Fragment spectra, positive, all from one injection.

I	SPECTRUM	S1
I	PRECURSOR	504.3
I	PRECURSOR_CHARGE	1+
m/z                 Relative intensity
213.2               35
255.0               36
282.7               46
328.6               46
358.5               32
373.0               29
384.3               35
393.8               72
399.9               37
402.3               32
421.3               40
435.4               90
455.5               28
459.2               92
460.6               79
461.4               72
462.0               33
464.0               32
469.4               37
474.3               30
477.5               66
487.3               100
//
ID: Tentative composition C24H42NO10+. This spectrum alone may not be enough to confirm it. Eluted at 3497 s. Energy setting: 35.

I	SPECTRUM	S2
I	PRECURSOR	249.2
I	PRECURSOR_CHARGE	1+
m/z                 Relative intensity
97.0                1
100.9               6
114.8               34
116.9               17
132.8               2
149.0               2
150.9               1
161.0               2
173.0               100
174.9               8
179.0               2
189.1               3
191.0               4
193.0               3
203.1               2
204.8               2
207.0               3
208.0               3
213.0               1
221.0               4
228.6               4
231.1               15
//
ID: Tentative composition C13H29O4+. This spectrum alone may not be enough to confirm it. Eluted at 3499 s. Energy setting: 35.

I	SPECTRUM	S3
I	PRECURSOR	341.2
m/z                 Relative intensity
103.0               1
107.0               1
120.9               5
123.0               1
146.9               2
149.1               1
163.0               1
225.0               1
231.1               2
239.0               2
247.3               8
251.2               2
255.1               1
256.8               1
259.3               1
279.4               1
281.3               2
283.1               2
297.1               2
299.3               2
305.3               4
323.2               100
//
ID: Tentative composition C23H33O2+. This spectrum alone may not be enough to confirm it. Eluted at 3502 s. Energy setting: 35.

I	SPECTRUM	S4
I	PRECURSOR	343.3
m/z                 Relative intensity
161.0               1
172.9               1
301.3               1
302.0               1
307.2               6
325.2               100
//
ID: Tentative composition C20H39O2S+. This spectrum alone may not be enough to confirm it. Eluted at 3512 s. Energy setting: 35.

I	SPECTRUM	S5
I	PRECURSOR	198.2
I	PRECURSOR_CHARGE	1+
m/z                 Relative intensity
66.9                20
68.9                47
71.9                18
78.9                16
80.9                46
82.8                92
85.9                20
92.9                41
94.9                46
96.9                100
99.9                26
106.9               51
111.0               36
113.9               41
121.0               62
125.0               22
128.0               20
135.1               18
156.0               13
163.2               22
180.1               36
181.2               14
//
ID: Tentative composition C12H24NO+. This spectrum alone may not be enough to confirm it. Eluted at 3515 s. Energy setting: 35.

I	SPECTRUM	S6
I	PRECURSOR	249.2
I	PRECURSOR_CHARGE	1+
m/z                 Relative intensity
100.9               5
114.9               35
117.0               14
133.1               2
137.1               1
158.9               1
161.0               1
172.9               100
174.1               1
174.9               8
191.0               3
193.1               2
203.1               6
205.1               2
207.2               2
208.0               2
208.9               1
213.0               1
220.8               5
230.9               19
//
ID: Tentative composition C13H29O4+. This spectrum alone may not be enough to confirm it. Eluted at 3523 s. Energy setting: 35.

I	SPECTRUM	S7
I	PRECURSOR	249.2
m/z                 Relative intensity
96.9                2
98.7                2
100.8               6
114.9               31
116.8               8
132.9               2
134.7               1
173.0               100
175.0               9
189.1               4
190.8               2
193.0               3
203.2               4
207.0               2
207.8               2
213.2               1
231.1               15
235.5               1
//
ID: Tentative composition C13H29O4+. This spectrum alone may not be enough to confirm it. Eluted at 3526 s. Energy setting: 35.

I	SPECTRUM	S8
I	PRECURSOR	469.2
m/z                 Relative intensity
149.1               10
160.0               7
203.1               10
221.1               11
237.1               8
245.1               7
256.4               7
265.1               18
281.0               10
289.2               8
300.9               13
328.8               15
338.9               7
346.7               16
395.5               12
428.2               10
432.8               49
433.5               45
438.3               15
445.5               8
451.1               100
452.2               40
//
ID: Tentative composition C24H37O9+. This spectrum alone may not be enough to confirm it. Eluted at 3530 s. Energy setting: 35.

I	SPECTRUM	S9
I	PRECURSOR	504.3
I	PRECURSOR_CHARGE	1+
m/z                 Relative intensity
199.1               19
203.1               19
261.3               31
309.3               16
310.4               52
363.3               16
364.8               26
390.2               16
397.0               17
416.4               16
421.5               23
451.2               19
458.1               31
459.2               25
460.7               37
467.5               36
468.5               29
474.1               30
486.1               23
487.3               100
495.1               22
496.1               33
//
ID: Tentative composition C24H42NO10+. This spectrum alone may not be enough to confirm it. Eluted at 3532 s. Energy setting: 35.

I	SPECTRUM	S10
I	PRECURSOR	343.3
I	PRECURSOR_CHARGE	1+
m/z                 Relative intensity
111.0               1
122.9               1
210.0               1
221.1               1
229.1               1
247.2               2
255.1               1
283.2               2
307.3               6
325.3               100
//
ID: Tentative composition C20H39O2S+. This spectrum alone may not be enough to confirm it. Eluted at 3533 s. Energy setting: 35.

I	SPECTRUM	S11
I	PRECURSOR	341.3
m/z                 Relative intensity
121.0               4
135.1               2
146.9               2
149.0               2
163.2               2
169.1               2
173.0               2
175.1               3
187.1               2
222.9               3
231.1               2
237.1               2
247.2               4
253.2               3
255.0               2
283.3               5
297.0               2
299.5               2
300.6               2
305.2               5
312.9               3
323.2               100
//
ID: Tentative composition C23H33O2+. This spectrum alone may not be enough to confirm it. Eluted at 3538 s. Energy setting: 35.

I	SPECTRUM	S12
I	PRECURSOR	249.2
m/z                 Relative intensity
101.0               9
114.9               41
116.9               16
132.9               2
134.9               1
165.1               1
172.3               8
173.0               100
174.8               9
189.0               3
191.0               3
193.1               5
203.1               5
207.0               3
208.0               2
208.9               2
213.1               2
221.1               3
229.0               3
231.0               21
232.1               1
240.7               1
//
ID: Tentative composition C13H29O4+. This spectrum alone may not be enough to confirm it. Eluted at 3551 s. Energy setting: 35.

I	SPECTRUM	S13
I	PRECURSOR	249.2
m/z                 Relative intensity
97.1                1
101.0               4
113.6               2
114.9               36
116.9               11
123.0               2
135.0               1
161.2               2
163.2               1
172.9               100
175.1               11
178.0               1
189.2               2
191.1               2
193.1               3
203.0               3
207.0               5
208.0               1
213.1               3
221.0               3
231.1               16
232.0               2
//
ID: Tentative composition C13H29O4+. This spectrum alone may not be enough to confirm it. Eluted at 3554 s. Energy setting: 35.

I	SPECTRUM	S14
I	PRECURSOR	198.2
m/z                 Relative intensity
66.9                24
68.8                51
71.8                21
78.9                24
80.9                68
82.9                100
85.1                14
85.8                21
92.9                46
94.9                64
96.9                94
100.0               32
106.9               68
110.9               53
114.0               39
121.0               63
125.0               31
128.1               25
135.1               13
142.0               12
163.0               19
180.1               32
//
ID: Tentative composition C12H24NO+. This spectrum alone may not be enough to confirm it. Eluted at 3567 s. Energy setting: 35.

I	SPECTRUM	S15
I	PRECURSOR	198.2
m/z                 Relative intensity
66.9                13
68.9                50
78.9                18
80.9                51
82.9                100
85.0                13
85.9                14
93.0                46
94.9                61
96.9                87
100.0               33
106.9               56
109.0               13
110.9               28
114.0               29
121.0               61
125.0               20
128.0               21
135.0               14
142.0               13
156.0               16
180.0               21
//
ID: Tentative composition C12H24NO+. This spectrum alone may not be enough to confirm it. Eluted at 3571 s. Energy setting: 35.

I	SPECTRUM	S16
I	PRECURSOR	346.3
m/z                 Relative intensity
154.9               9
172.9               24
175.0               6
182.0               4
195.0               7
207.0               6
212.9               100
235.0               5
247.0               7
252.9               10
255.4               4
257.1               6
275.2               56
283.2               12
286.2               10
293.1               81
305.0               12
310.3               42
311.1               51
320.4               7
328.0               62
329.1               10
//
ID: Tentative composition C18H36NO5+. This spectrum alone may not be enough to confirm it. Eluted at 3574 s. Energy setting: 35.

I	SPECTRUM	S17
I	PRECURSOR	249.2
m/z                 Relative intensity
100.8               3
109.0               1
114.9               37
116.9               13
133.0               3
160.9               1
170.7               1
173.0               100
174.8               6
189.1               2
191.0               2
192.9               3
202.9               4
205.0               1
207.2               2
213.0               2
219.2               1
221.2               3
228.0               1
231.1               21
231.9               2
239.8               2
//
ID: Tentative composition C13H29O4+. This spectrum alone may not be enough to confirm it. Eluted at 3592 s. Energy setting: 35.

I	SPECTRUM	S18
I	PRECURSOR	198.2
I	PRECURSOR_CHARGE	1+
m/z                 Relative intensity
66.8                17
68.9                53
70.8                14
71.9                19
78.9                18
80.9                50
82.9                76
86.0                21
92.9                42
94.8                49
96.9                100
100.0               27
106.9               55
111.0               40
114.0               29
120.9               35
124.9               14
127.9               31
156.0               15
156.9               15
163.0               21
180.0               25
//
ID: Tentative composition C12H24NO+. This spectrum alone may not be enough to confirm it. Eluted at 3593 s. Energy setting: 35.

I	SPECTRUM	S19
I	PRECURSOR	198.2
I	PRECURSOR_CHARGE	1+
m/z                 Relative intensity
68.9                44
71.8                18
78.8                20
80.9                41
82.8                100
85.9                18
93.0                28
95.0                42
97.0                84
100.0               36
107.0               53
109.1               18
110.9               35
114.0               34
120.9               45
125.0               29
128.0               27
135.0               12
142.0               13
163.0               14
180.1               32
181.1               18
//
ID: Tentative composition C12H24NO+. This spectrum alone may not be enough to confirm it. Eluted at 3596 s. Energy setting: 35.

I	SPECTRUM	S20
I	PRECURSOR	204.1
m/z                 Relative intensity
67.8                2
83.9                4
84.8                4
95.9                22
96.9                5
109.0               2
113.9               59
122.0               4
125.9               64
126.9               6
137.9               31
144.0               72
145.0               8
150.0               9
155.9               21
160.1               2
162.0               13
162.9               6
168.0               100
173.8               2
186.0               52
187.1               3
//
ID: Tentative composition C8H14NO5+. This spectrum alone may not be enough to confirm it. Eluted at 3615 s. Energy setting: 35.

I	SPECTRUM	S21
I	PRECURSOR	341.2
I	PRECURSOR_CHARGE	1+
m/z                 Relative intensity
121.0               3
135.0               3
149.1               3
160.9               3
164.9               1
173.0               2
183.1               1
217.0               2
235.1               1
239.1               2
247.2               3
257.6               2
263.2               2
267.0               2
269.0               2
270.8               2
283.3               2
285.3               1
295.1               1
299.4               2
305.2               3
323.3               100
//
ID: Tentative composition C23H33O2+. This spectrum alone may not be enough to confirm it. Eluted at 3618 s. Energy setting: 35.

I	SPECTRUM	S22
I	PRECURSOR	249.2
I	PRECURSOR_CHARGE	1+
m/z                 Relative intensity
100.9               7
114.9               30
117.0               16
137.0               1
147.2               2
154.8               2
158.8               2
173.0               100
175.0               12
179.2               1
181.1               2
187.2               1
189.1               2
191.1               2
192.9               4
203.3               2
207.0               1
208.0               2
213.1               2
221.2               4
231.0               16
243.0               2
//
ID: Tentative composition C13H29O4+. This spectrum alone may not be enough to confirm it. Eluted at 3621 s. Energy setting: 35.

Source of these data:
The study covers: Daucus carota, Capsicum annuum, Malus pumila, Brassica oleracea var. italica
Acquired on: LTQ-FT (Thermo Fisher Scientific)
This injection: organism: Cucurbita maxima; tissue: fruit; isolate: KDRI2022_SE62_KP014
Project: LC-MS analysis of 15 vegetables and fruits
